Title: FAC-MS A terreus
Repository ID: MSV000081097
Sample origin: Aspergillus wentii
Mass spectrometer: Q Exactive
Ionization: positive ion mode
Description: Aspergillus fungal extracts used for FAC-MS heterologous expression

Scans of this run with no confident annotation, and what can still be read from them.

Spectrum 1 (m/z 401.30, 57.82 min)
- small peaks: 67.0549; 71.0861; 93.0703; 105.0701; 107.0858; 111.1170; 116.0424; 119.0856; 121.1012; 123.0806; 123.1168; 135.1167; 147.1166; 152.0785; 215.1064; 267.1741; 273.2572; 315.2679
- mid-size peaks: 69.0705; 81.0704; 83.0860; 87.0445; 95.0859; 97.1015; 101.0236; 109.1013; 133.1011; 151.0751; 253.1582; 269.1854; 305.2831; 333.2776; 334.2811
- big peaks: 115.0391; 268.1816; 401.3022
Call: By mass alone: 151.0751 C9H11O2+, 115.0391 C5H7O3+, 95.0859 C7H11+.

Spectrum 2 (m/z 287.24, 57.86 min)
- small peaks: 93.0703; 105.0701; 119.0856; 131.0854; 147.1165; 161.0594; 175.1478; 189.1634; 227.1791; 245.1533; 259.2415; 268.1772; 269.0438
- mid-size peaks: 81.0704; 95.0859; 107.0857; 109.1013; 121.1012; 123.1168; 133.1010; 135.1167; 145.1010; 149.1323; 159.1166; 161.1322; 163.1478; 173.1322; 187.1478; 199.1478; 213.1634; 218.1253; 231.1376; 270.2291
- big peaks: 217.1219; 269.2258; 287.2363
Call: Unknown.

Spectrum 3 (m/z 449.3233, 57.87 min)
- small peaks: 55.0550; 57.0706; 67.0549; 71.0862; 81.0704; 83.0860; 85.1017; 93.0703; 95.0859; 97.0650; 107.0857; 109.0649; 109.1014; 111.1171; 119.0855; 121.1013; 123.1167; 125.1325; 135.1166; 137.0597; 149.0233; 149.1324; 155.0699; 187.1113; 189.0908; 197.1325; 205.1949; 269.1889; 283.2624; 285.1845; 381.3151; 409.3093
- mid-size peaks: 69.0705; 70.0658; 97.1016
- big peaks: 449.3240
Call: By mass alone: 111.1171 C8H15+, 109.1014 C8H13+, 95.0859 C7H11+.

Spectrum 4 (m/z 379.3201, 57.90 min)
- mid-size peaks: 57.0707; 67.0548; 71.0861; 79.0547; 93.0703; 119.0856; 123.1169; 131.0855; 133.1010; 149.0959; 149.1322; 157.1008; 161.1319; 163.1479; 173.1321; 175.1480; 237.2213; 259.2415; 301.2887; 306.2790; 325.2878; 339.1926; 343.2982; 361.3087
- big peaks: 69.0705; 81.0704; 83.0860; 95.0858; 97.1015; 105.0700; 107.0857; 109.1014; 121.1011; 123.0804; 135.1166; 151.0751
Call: By mass alone: 123.0804 C8H11O+, 121.1011 C9H13+, 95.0858 C7H11+.

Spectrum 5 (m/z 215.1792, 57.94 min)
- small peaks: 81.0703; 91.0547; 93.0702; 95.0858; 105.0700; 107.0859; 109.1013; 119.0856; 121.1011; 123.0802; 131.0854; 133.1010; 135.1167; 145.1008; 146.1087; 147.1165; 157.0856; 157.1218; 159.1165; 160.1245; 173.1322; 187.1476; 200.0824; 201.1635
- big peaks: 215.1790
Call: By mass alone: 159.1165 C12H15+, 147.1165 C11H15+, 145.1008 C11H13+.

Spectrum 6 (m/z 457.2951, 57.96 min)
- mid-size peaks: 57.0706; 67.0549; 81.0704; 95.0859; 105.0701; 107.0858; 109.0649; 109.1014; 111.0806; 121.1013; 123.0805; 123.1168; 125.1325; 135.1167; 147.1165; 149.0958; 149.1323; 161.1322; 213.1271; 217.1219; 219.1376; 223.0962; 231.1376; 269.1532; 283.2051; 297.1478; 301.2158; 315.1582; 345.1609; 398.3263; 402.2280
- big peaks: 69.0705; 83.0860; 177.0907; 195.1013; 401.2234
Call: By mass alone: 111.0806 C7H11O+, 105.0701 C8H9+, 95.0859 C7H11+.

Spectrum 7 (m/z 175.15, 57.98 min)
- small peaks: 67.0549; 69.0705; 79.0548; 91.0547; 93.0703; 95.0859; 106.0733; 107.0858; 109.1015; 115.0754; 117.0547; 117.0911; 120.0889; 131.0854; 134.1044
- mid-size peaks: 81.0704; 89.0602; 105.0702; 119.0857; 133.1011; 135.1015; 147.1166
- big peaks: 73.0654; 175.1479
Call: By mass alone: 133.1011 C10H13+, 119.0857 C9H11+, 105.0702 C8H9+.

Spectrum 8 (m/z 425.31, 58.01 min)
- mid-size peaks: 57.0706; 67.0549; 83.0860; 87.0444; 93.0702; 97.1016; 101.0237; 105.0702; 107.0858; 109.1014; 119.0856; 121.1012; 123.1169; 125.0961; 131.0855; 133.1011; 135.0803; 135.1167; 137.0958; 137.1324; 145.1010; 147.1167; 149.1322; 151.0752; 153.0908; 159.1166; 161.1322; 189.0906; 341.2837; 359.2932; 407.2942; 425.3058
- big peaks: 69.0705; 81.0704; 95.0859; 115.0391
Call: By mass alone: 115.0391 C5H7O3+, 109.1014 C8H13+, 95.0859 C7H11+.

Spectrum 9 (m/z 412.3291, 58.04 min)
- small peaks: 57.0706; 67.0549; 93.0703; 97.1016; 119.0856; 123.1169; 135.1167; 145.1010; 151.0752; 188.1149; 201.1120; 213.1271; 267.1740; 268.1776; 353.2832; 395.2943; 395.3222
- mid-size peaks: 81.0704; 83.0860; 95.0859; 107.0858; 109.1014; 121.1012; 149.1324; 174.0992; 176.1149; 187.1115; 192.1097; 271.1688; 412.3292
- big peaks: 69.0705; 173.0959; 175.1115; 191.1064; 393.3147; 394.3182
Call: By mass alone: 149.1324 C11H17+, 109.1014 C8H13+, 107.0858 C8H11+.

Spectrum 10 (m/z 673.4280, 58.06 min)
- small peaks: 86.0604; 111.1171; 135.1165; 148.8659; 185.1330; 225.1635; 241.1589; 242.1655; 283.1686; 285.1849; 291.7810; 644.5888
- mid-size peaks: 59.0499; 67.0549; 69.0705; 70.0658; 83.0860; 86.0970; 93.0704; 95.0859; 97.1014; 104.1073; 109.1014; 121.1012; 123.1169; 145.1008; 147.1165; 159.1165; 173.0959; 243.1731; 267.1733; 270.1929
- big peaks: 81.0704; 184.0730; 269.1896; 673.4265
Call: By mass alone: 109.1014 C8H13+, 104.1073 C5H14NO+, 95.0859 C7H11+.

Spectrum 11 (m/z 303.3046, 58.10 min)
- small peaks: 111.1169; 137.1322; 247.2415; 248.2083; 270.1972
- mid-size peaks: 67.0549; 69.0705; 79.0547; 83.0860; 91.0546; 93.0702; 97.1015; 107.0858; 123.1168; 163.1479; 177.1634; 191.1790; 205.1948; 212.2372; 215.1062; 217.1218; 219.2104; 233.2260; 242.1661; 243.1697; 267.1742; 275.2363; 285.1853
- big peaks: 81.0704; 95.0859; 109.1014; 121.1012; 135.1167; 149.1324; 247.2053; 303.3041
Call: By mass alone: 135.1167 C10H15+, 121.1012 C9H13+, 95.0859 C7H11+.

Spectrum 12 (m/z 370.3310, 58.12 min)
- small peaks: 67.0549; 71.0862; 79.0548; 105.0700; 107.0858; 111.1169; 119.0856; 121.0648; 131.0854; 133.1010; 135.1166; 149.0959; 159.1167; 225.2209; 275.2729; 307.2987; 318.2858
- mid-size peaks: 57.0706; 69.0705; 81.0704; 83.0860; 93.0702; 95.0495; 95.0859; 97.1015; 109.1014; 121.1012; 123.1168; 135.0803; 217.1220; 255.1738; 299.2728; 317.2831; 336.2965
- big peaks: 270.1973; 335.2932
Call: By mass alone: 135.0803 C9H11O+, 109.1014 C8H13+, 95.0859 C7H11+.

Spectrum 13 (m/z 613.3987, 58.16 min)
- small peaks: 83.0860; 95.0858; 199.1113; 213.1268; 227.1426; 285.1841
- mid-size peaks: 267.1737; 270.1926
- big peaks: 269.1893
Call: No confident match or formula.

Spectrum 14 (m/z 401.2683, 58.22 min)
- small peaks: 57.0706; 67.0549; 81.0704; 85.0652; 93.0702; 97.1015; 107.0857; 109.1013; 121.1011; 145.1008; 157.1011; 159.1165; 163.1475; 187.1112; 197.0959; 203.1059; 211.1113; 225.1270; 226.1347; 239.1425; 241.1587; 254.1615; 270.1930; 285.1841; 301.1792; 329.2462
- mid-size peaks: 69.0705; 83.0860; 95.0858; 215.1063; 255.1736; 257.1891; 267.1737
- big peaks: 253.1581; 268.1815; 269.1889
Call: By mass alone: 109.1013 C8H13+, 95.0858 C7H11+, 93.0702 C7H9+.

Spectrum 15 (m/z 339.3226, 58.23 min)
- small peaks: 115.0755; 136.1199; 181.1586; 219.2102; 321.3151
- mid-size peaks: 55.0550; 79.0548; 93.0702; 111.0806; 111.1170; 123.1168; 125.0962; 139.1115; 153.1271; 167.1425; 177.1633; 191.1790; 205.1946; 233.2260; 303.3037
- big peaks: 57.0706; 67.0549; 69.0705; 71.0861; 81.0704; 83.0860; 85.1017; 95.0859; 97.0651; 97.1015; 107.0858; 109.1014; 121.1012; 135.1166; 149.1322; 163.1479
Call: By mass alone: 135.1166 C10H15+, 97.1015 C7H13+, 95.0859 C7H11+.

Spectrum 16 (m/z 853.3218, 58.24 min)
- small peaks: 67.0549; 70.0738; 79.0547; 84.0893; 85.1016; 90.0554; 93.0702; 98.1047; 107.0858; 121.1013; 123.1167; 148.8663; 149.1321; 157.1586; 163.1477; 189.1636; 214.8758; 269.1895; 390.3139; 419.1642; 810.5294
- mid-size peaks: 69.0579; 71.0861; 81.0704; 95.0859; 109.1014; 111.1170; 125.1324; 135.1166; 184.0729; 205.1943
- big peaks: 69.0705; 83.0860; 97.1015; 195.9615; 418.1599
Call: By mass alone: 111.1170 C8H15+, 97.1015 C7H13+, 95.0859 C7H11+.
